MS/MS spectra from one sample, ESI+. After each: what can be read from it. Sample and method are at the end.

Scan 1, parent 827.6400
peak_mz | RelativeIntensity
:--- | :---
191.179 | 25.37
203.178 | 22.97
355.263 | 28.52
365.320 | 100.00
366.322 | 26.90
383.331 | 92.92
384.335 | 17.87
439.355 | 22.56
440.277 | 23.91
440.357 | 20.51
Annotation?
Tentative composition C51H87O8+. Estimated probability 0.59. tR 368 s.
Peak assignments: 440.277 C24H40O7+• | 439.355 C30H47O2+ | 383.331 C27H43O+ | 365.320 C27H41+ | 355.263 C24H35O2+ | 203.178 C15H23+ | 191.179 C14H23+

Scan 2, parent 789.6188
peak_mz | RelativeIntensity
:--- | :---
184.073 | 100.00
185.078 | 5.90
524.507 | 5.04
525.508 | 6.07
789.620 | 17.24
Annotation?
Likely the lipid PC 36:1 (C44H86NO8P, [M+H]+). What was isolated is the M+1 isotope of that ion. Estimated probability 0.81. tR 630 s.

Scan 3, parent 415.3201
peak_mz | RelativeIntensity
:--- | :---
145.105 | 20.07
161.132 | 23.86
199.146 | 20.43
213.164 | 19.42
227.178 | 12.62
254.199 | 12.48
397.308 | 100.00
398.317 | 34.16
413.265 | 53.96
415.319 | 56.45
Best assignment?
Likely trihydroxycholestanoic acid, CC(CCCC(C)C1CCC2C3C(O)CC4CC(O)CCC4(C)C3CC(O)C12C)C(=O)O or a close isomer (C27H46O5, [M+H-2H2O]+). Likely class: Steroids and steroid derivatives. This scan alone may not settle the call. Estimated probability 0.73. tR 370 s.
Ranked candidates for C27H46O5 [M+H-2H2O]+: 20% trihydroxycholestanoic acid, CC(CCCC(C)C1CCC2C3C(O)CC4CC(O)CCC4(C)C3CC(O)C12C)C(=O)O | 3% CC(CCCC(C)C1CC(O)C2C3C(O)CC4CC(O)CCC4(C)C3CCC12C)C(=O)O | 3% CCC1C(O)C2C(CC(O)C3(C)C(C(C)CC(C)C(=O)O)CCC23)C2(C)CCC(O)CC12 | 74% none of these
Peak assignments: 415.319 precursor | 398.317 C27H42O2+• | 397.308 C27H41O2+ | 227.178 C17H23+ | 213.164 C16H21+ | 161.132 C12H17+

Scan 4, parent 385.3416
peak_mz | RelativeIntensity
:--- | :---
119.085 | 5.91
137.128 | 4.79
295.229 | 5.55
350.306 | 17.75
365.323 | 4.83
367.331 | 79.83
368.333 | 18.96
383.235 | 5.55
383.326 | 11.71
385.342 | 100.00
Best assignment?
C22H45N2O3+; most likely C22H44N2O3 as [M+H]+. No structure assigned. Estimated probability 0.71. tR 308 s.
Peak assignments: 385.342 precursor | 367.331 C22H43N2O2+ | 350.306 C22H40NO2+ | 119.085 C9H11+

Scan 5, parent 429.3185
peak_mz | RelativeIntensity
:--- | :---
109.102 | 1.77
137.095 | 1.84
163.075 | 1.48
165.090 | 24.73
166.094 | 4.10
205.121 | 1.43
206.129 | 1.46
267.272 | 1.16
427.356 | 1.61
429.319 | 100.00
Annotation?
Likely Laureth-5, CCCCCCCCCCCCOCCOCCOCCOCCOCCO or a close isomer (C22H46O6, [M+Na]+). Likely class: Organooxygen compounds. Another ion of the same compound would help confirm this. Estimated probability 0.71. tR 494 s.
Peak assignments: 429.319 precursor | 165.090 C10H13O2+ | 137.095 C9H13O+ | 109.102 C8H13+

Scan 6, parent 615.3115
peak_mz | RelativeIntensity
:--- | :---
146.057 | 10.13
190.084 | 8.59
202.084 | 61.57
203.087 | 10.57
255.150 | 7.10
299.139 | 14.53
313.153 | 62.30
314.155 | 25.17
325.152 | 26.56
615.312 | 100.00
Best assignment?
[M+Na]+ of C33H44N4O6; best candidate, uncertain: Urobilinogen, CCC1=C(C)C(Cc2[nH]c(Cc3[nH]c(CC4NC(=O)C(C)=C4CC)c(C)c3CCC(=O)O)c(CCC(=O)O)c2C)NC1=O. Likely class: Tetrapyrroles and derivatives. Estimated probability 0.53. tR 319 s.
Ranked candidates for C33H44N4O6 [M+Na]+: 53% Urobilinogen, CCC1=C(C)C(Cc2[nH]c(Cc3[nH]c(CC4NC(=O)C(C)=C4CC)c(C)c3CCC(=O)O)c(CCC(=O)O)c2C)NC1=O | 16% CCC1=C(C)C(Cc2[nH]c(Cc3[nH]c(CC4NC(=O)C(CC)=C4C)c(C)c3CCC(=O)O)c(CCC(=O)O)c2C)NC1=O | 31% none of these
Peak assignments: 615.312 precursor | 313.153 C16H22N2NaO3+ | 202.084 C10H13NNaO2+ | 190.084 C9H13NNaO2+ | 146.057 C7H9NNaO+

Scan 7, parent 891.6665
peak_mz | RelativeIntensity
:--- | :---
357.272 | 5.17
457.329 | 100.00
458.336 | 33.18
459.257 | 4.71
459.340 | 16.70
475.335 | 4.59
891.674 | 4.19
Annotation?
Tentative composition C54H92NaO8+. Likely class: Steroids and steroid derivatives. Estimated probability 0.73. tR 330 s.
Peak assignments: 891.674 precursor | 458.336 C27H47NaO4+•

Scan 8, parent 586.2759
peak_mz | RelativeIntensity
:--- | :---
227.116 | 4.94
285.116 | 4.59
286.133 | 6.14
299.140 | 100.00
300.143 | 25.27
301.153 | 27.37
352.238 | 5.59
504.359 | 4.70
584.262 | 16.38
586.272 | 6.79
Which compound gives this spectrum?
Candidate ion formulas, none certain: C30H40N3O9+ (82% of fragment height). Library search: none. tR 648 s.

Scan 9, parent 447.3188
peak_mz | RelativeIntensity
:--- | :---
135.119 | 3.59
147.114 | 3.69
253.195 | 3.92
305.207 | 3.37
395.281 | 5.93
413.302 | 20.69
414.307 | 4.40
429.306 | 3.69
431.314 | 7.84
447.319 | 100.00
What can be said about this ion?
Formula: undetermined. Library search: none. tR 324 s.

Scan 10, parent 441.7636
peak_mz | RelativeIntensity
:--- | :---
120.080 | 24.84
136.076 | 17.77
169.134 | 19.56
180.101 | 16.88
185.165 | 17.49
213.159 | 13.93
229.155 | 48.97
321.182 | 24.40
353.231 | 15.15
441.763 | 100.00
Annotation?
Fragments with one fitting formula: 169.134 C9H17N2O+, 136.076 C8H10NO+, 120.080 C8H10N+. Formula: undetermined. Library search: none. tR 233 s.

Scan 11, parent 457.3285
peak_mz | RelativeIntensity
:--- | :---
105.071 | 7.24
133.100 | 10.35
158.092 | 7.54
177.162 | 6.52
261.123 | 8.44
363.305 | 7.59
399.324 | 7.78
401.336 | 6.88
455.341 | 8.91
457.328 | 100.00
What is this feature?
Composition C27H46NaO4+; not identified further. Another ion of the same compound would help confirm this. tR 330 s.

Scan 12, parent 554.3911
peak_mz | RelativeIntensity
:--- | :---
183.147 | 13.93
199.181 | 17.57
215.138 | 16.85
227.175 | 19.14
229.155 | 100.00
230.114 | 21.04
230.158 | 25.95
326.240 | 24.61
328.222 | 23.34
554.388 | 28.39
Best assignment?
Tentative composition C28H52N5O6+. Estimated probability 0.79. tR 246 s.
Ranked candidates for C28H51N5O6 [M+H]+: 6% CC(C)CC(N)C(=O)NC(CC(C)C)C(=O)NC(C(=O)NC(CC(C)C)C(=O)N1CCCC1C(=O)O)C(C)C | 5% CCC(C)C(NC(=O)C(N)CC(C)C)C(=O)NC(C(=O)NC(C(=O)N1CCCC1C(=O)O)C(C)CC)C(C)C (in silico) | 3% CC(C)CC(N)C(=O)NC(C(=O)NC(CC(C)C)C(=O)N1CCCC1C(=O)NC(CC(C)C)C(=O)O)C(C)C (in silico) | 3% CCC(C)C(NC(=O)C(CC(C)C)NC(=O)C(N)C(C)C)C(=O)NC(CC(C)C)C(=O)N1CCCC1C(=O)O (in silico) | 83% none of these
Peak assignments: 554.388 precursor | 328.222 C16H30N3O4+ | 326.240 C12H32N5O5+ | 230.114 C9H16N3O4+ | 229.155 C11H21N2O3+ | 227.175 C12H23N2O2+ | 215.138 C10H19N2O3+ | 199.181 C11H23N2O+

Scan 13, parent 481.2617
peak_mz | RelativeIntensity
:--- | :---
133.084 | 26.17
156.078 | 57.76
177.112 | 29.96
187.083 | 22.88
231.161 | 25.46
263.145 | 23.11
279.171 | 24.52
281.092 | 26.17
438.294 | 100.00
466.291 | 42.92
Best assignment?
Formula: undetermined. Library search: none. tR 239 s.

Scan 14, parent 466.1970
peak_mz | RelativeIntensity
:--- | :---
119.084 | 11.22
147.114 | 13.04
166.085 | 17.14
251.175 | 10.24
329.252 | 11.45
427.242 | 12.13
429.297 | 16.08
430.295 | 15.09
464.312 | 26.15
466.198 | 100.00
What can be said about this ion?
Formula: undetermined. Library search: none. tR 286 s.

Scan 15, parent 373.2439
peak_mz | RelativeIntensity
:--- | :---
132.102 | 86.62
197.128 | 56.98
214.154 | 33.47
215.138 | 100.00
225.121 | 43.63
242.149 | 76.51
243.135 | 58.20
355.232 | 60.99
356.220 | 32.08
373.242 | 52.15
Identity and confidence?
Tentatively Gln-Leu-Leu, CC(C)CC(NC(=O)C(CC(C)C)NC(=O)C(N)CCC(N)=O)C(=O)O or a related isomer (C17H32N4O5, [M+H]+). This scan alone may not settle the call. Estimated probability 0.50. tR 208 s.
Ranked candidates for C17H32N4O5 [M+H]+: 16% Gln-Leu-Leu, CC(C)CC(NC(=O)C(CC(C)C)NC(=O)C(N)CCC(N)=O)C(=O)O | 5% Gln-Leu-Ile, CCC(C)C(NC(=O)C(CC(C)C)NC(=O)C(N)CCC(N)=O)C(=O)O | 4% Gln-Ile-Ile, CCC(C)C(NC(=O)C(NC(=O)C(N)CCC(N)=O)C(C)CC)C(=O)O | 4% Gln-Ile-Leu, CCC(C)C(NC(=O)C(N)CCC(N)=O)C(=O)NC(CC(C)C)C(=O)O | 3% Leu-Gln-Leu, CC(C)CC(N)C(=O)NC(CCC(N)=O)C(=O)NC(CC(C)C)C(=O)O | 68% none of these
Peak assignments: 373.242 precursor | 355.232 C17H31N4O4+ | 243.135 C14H17N3O+• | 242.149 C11H20N3O3+ | 215.138 C10H19N2O3+ | 214.154 C10H20N3O2+ | 197.128 C10H17N2O2+ | 132.102 C6H14NO2+

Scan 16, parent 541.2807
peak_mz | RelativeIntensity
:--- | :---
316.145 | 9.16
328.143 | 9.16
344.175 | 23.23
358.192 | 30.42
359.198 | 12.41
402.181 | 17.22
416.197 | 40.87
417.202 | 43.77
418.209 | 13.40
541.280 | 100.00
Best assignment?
Candidate ion formulas, none certain: C32H37N4O4+ (95% of fragment height). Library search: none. tR 319 s.

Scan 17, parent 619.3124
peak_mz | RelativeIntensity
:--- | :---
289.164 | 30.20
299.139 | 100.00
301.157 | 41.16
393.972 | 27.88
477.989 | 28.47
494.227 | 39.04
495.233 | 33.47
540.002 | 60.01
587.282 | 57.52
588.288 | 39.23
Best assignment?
Tentative composition C34H43N4O7+. The call may need more than this one scan. tR 299 s.

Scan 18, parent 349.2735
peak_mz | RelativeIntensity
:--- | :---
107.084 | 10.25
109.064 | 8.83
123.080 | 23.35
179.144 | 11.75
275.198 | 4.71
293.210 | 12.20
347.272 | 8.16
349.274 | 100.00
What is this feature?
C22H37O3+; most likely C22H36O3 as [M+H]+. No structure assigned. Estimated probability 0.76. tR 492 s.
Ranked candidates for C22H36O3 [M+H]+: 19% 12,15-Epoxy-13,14-dimethyleicosa-10,12,14-trienoic acid, CCCCCc1oc(C=CCCCCCCCCC(=O)O)c(C)c1C | 81% none of these
Peak assignments: 293.210 C18H29O3+ | 179.144 C12H19O+ | 123.080 C8H11O+

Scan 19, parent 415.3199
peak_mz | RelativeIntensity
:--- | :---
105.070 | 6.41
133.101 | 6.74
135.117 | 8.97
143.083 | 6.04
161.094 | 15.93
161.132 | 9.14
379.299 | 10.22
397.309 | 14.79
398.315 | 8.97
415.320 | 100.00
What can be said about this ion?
Tentative composition C27H43O3+. tR 409 s.

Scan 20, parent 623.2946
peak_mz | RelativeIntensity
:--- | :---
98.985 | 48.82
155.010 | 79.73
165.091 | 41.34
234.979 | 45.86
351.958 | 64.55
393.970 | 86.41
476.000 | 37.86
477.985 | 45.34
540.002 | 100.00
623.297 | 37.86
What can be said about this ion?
Tentative composition C32H44N2NaO9+. tR 381 s.

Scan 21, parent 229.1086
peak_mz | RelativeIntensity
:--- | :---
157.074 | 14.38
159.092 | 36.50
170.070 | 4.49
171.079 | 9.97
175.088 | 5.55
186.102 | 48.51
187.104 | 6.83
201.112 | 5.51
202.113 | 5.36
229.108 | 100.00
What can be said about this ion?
Tentative composition C12H13N4O+. The call may need more than this one scan. Estimated probability 0.83. tR 250 s.
Peak assignments: 229.108 precursor | 186.102 C11H12N3+ | 171.079 C10H9N3+• | 170.070 C10H8N3+ | 159.092 C10H11N2+

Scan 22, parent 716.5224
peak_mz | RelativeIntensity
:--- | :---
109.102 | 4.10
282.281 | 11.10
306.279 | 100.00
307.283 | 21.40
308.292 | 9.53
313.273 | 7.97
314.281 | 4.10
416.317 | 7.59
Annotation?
Tentative composition C44H71NNaO5+. Another ion of the same compound would help confirm this. Estimated probability 0.67. tR 729 s.
Peak assignments: 416.317 C26H42NO3+ | 314.281 C20H37NNa+ | 313.273 C19H37O3+ | 308.292 C18H39NNaO+ | 306.279 C20H36NO+ | 109.102 C8H13+

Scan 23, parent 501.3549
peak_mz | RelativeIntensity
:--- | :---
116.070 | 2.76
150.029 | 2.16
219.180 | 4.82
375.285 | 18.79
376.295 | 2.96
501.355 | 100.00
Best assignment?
Fragments with one fitting formula: 150.029 C6H4N3O2+, 116.070 C5H10NO2+. Formula: undetermined. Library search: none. tR 690 s.

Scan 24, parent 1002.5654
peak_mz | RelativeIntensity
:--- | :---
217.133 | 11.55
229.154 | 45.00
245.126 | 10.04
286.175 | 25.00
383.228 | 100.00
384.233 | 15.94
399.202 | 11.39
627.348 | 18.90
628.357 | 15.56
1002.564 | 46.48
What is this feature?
C52H76N9O11+; most likely C52H75N9O11 as [M+H]+. No structure assigned. Estimated probability 0.85. tR 262 s.
Peak assignments: 1002.564 precursor | 286.175 C13H24N3O4+ | 245.126 C10H13N8+ | 229.154 C11H21N2O3+ | 217.133 C13H17N2O+

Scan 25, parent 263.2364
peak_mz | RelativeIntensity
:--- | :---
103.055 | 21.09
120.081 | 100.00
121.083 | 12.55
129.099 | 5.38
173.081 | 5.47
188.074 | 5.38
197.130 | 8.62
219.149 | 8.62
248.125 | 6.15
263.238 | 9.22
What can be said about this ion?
Formula: undetermined. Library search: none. tR 148 s.

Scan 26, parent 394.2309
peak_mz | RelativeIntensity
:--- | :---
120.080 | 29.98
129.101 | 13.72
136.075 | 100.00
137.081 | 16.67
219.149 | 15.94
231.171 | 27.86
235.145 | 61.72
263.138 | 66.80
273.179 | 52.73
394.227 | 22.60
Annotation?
Fragments with one fitting formula: 120.080 C8H10N+. Formula: undetermined. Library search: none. tR 212 s.

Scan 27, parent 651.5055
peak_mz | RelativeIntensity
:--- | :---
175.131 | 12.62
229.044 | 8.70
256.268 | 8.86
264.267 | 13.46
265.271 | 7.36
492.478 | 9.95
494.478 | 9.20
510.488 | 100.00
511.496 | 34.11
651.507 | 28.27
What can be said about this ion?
C34H72N2O7P+; most likely C34H71N2O7P as [M+H]+. No structure assigned. Likely class: Organic phosphoric acids and derivatives. Estimated probability 0.89. tR 605 s.
Peak assignments: 651.507 precursor | 510.488 C32H64NO3+ | 492.478 C32H62NO2+

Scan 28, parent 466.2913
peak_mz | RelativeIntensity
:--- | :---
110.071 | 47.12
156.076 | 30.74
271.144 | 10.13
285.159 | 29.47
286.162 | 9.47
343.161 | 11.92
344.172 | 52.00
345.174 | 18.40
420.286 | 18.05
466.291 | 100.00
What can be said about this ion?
Mass differences fit CH2O2 to 420.286. Fragments with one fitting formula: 156.076 C6H10N3O2+, 110.071 C5H8N3+. Formula: undetermined. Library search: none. tR 247 s.

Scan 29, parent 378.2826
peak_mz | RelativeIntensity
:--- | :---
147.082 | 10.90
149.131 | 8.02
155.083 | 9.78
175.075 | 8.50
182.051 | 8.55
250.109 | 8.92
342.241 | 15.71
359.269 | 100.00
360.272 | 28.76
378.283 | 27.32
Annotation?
Tentative composition C22H37N2O3+. What was isolated is the M+1 isotope of that ion. Estimated probability 0.87. tR 280 s.

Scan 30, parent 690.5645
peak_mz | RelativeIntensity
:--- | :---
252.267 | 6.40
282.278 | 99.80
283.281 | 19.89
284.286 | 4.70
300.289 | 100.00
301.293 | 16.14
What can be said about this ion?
Candidate ion formulas, none certain: C42H76NO6+ (64% of fragment height). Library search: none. tR 366 s.

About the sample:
Source: Homo sapiens
Mass spectrometer: maXis
Study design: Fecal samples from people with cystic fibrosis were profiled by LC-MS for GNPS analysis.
Run details: material: feces; clinical group: cystic fibrosis
Title: CF Fecal study
Repository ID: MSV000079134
